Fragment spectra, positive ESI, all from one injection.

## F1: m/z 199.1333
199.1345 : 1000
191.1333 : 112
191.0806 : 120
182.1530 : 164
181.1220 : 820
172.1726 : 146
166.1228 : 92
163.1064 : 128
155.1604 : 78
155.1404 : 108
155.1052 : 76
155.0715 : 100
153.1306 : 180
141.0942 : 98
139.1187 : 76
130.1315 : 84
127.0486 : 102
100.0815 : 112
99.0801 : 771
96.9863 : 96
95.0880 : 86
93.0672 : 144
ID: Neutral losses: H2O to 181.1220. Candidate ion formulas, none certain: C11H19O3+, score 0.59. Under C11H19O3+: fragments: 181.1220 C11H17O2+, 99.0801 C6H11O+. It comes off at 3.2 min.

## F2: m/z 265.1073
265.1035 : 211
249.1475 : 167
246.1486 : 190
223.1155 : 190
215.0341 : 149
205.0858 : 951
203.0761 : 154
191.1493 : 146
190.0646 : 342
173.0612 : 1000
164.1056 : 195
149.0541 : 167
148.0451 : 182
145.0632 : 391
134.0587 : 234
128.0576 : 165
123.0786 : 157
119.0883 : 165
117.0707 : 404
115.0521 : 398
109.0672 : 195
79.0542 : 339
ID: Best ion formula, uncertain: C14H17O5+. Some main peaks are unassigned, so the spectrum may be mixed. It comes off at 3.2 min.

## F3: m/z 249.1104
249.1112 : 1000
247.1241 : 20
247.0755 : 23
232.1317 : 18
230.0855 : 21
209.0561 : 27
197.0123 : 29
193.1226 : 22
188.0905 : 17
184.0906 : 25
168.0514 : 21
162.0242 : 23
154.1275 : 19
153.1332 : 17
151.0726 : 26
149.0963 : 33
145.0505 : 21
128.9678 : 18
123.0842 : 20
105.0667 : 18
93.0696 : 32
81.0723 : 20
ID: Best ion formula, uncertain: C12H18NaO4+. It comes off at 3.3 min.

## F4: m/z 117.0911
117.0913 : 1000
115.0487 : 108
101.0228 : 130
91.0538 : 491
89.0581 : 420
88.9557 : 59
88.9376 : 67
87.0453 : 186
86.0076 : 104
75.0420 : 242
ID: Composition C6H13O2+; not identified further. A better scan would help confirm this. It comes off at 3.3 min.

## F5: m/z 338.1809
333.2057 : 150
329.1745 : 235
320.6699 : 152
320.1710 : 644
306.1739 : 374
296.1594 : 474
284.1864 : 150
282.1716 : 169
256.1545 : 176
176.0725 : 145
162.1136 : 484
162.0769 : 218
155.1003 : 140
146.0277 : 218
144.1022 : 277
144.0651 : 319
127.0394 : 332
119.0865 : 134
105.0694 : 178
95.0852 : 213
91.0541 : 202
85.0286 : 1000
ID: Fragments with one fitting formula: 144.1022 C7H14NO2+, 144.0651 C6H10NO3+, 127.0394 C6H7O3+, 105.0694 C8H9+, 95.0852 C7H11+, 91.0541 C7H7+, 85.0286 C4H5O2+. Commonly read as 91.0541 (benzyl or tropylium), though other structures fit. It comes off at 3.3 min.

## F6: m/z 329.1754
327.2294 : 137
306.1681 : 83
296.1894 : 85
295.1852 : 81
279.2001 : 139
162.1066 : 96
162.0904 : 99
149.0975 : 83
149.0596 : 1000 [C9H9O2+]
147.1196 : 85
144.1014 : 100
123.0803 : 111 [C8H11O+]
121.0664 : 102
119.0535 : 106
109.1017 : 144 [C8H13+]
109.0664 : 135
105.0327 : 218 [C7H5O+]
99.0432 : 131 [C5H7O2+]
95.0873 : 155
91.0529 : 83
85.0269 : 223
79.0529 : 85
ID: Likely formula C20H24O4 ([M+H]+, ion C20H25O4+). Estimated probability 0.79. It comes off at 3.3 min.

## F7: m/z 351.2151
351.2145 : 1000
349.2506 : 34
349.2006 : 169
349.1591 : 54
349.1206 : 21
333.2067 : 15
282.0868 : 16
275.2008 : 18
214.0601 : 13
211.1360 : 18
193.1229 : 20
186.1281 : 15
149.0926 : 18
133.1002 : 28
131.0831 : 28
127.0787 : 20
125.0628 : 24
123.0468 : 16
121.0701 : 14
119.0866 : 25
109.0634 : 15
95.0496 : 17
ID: Best ion formula, uncertain: C18H32NaO5+. A better scan would help confirm this. It comes off at 3.3 min.

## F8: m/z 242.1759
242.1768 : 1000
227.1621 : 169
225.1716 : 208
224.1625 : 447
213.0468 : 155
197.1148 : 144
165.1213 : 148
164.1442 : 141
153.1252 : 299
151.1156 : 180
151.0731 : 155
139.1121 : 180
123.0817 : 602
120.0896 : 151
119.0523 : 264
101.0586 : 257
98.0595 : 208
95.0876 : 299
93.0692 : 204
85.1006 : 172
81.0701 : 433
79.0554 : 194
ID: Fragments with one fitting formula: 164.1442 C11H18N+, 139.1121 C9H15O+, 93.0692 C7H9+, 85.1006 C6H13+, 81.0701 C6H9+. It comes off at 3.3 min.

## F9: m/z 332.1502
330.2656 : 43
330.2153 : 32
312.1673 : 40
307.2181 : 32
282.1579 : 39
277.1796 : 38
158.1557 : 63
158.0924 : 35
150.0630 : 157
149.0603 : 1000 [C9H9O2+]
141.0710 : 32
121.1004 : 53 [C9H13+]
105.0333 : 252 [C7H5O+]
95.0868 : 39
91.0546 : 34
85.0271 : 45
84.0801 : 37
ID: Composition C18H22NO5+; not identified further. A better scan would help confirm this. Estimated probability 0.95. It comes off at 3.3 min.

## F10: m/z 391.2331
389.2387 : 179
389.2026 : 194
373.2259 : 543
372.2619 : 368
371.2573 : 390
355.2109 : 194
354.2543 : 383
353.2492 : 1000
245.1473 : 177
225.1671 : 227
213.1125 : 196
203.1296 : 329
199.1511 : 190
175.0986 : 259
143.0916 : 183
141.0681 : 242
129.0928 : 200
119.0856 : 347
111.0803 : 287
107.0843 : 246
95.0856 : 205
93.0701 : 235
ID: Best ion formula, uncertain: C19H35O8+. A better scan would help confirm this. Some main peaks are unassigned, so the spectrum may be mixed. It comes off at 3.3 min.

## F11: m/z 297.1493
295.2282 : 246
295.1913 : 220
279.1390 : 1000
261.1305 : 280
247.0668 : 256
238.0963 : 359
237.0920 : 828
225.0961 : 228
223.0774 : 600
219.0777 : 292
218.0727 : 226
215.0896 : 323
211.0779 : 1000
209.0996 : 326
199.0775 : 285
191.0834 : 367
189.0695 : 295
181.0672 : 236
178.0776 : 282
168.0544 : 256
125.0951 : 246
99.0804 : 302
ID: Neutral losses: H2O to 279.1390. Fragments with one fitting formula: 99.0804 C6H11O+. It comes off at 3.3 min.

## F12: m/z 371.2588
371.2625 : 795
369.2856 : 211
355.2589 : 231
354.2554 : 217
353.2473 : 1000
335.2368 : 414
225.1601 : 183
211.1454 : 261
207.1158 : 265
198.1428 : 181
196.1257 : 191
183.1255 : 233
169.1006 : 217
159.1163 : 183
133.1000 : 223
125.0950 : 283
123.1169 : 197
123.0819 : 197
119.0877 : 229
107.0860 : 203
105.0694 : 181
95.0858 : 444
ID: Neutral losses: H2O to 353.2473, 2 H2O to 335.2368. Fragments with one fitting formula: 169.1006 C13H13+, 159.1163 C12H15+, 123.1169 C9H15+, 107.0860 C8H11+, 105.0694 C8H9+, 95.0858 C7H11+. It comes off at 3.3 min.

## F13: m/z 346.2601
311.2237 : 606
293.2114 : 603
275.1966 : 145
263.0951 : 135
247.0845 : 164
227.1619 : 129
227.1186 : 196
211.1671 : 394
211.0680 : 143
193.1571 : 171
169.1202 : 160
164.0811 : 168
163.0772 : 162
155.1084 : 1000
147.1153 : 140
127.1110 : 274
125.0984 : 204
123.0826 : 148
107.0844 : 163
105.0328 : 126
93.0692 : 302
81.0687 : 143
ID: Best ion formula, uncertain: C18H36NO5+. Some main peaks are unassigned, so the spectrum may be mixed. It comes off at 3.3 min.

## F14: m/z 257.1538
231.1357 : 83
169.1172 : 107
162.1127 : 532
155.0982 : 107
148.0913 : 93
144.1021 : 143
135.0807 : 131 [C9H11O+]
133.1013 : 94 [C10H13+]
121.0652 : 86 [C8H9O+]
119.0857 : 126 [C9H11+]
111.1174 : 78 [C8H15+]
109.1010 : 108 [C8H13+]
107.0871 : 83
107.0511 : 115
105.0693 : 160 [C8H9+]
105.0325 : 78
95.0836 : 141
91.0532 : 77
88.0397 : 239
85.0280 : 1000 [C4H5O2+]
81.0693 : 243 [C6H9+]
79.0539 : 186 [C6H7+]
ID: Best ion formula, uncertain: C17H21O2+. A better scan would help confirm this. Estimated probability 0.90. It comes off at 3.3 min.

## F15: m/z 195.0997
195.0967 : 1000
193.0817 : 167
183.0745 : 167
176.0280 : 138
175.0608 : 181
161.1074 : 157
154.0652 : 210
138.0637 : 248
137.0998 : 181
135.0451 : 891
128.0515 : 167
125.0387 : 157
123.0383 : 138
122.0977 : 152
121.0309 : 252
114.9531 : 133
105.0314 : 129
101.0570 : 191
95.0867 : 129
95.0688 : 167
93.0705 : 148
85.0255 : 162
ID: No annotation. It comes off at 3.4 min.

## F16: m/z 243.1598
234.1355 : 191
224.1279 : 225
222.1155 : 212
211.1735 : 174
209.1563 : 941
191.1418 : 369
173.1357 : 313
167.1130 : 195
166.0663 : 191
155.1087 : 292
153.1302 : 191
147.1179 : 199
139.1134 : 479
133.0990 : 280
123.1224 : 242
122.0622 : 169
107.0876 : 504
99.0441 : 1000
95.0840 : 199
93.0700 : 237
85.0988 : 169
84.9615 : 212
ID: Best ion formula, uncertain: C13H23O4+. Some main peaks are unassigned, so the spectrum may be mixed. It comes off at 3.4 min.

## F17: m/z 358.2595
358.2600 : 1000 [precursor]
356.2890 : 22
305.1797 : 19
299.1845 : 61 [C16H27O5+ (C3H9N lost)]
259.1647 : 25
233.1931 : 17
209.1158 : 18
191.1100 : 18
163.1101 : 18
163.0779 : 57
162.1008 : 22
156.1482 : 38
155.1424 : 176 [C10H19O+]
145.0521 : 29
144.1023 : 56 [C7H14NO2+]
137.1325 : 227 [C10H17+]
119.0832 : 19
105.0345 : 28
95.0850 : 468 [C7H11+]
85.0283 : 64 [C4H5O2+]
83.0510 : 22
81.0692 : 265 [C6H9+]
ID: Likely formula C19H35NO5 ([M+H]+, ion C19H36NO5+). Estimated probability 0.76. It comes off at 3.4 min.

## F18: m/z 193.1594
193.1580 : 238 [precursor]
175.1478 : 351 [C13H19+ (H2O lost)]
168.0899 : 38
161.0852 : 41
151.1104 : 51
147.1170 : 66 [C11H15+ (C2H6O lost)]
136.1196 : 62
135.1166 : 1000 [C10H15+ (C3H6O lost)]
133.0999 : 224
132.0019 : 36
123.0824 : 57
121.0984 : 47
121.0655 : 135 [C8H9O+ (C5H12 lost)]
120.0888 : 49
119.0855 : 135 [C9H11+ (C4H10O lost)]
117.0445 : 44
109.0999 : 71
107.0855 : 244 [C8H11+ (C5H10O lost)]
107.0485 : 55 [C7H7O+ (C6H14 lost)]
105.0681 : 53
104.9330 : 38
93.0704 : 80 [C7H9+]
ID: Likely formula C13H20O ([M+H]+, ion C13H21O+). Estimated probability 0.76. It comes off at 3.4 min.
Ranked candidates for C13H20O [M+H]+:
- Ionone, CC(=O)C=CC1C(C)=CCCC1(C)C 9%
- 1-(3-methyl-6-prop-1-en-2-ylcyclohex-2-en-1-yl)propan-2-one, C=C(C)C1CCC(C)=CC1CC(C)=O 5%
- pseudoionone, CC(=O)C=CC=C(C)CCC=C(C)C 4%
- something else 82%

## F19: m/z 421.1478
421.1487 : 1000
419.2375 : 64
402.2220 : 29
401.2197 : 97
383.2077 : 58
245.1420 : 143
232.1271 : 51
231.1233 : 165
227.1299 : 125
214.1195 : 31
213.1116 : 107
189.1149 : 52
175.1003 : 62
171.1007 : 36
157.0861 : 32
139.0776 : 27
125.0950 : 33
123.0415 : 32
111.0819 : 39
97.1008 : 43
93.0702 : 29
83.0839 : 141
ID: Best ion formula, uncertain: C19H26NaO9+. Another ion of the same compound would help confirm this. It comes off at 3.4 min.

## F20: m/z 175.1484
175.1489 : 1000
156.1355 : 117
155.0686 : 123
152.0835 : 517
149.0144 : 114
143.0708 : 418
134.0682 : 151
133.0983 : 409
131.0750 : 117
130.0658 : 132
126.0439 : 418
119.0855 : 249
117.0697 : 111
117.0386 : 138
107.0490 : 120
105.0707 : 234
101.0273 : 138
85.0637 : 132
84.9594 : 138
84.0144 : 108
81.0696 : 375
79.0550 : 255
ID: Best ion formula, uncertain: C13H19+. Some main peaks are unassigned, so the spectrum may be mixed. It comes off at 3.4 min.

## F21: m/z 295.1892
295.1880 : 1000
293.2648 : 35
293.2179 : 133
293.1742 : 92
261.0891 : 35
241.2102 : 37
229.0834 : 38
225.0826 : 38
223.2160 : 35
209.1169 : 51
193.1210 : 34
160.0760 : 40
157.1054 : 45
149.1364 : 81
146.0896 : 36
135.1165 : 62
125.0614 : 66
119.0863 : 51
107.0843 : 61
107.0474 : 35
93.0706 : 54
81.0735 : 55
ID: Fragments with one fitting formula: 135.1165 C10H15+, 119.0863 C9H11+, 93.0706 C7H9+. It comes off at 3.4 min.

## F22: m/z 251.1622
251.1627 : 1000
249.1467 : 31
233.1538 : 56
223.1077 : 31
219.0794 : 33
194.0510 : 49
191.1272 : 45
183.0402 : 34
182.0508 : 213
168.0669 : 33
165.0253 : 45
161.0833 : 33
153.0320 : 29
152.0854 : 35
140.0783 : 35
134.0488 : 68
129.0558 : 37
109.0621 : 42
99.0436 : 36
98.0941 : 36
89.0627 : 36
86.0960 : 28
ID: Fragments with one fitting formula: 86.0960 C5H12N+. It comes off at 3.4 min.

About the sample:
Sample origin: Homo sapiens
Instrument: maXis
Sample metadata: cesarean delivery: No; clinical group: rotavirus vaccine responder; extract: 90% ethanol; treatment: antibiotic use: <1 month; material: stool
Data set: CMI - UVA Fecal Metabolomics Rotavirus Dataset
